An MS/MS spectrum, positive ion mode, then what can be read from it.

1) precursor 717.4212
Dominant, over 33%	72.0811 [C4H10N+], 86.0965 [C5H12N+]
Intermediate, 8 to 33%	70.0654 [C4H8N+], 133.0613 [C4H9N2O3+], 173.0922 [C7H13N2O3+], 173.1284 [C8H17N2O2+], 183.1130 [C9H15N2O2+], 197.1281 [C10H17N2O2+], 201.1232 [C9H17N2O3+], 215.1384 [C10H19N2O3+], 298.1742, 369.2150, 450.2705, 468.2820 [C22H38N5O6+]
Annotation: Ion formula probably C36H57N6O9+. The call may need more than this one scan. Confidence 0.53. Retention 125 s.

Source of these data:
Species: Mus musculus
Instrument: Q Exactive
Method: C18 UHPLC, Q Exactive, positive mode
Material: feces
Strain: C57BL/6N
Title: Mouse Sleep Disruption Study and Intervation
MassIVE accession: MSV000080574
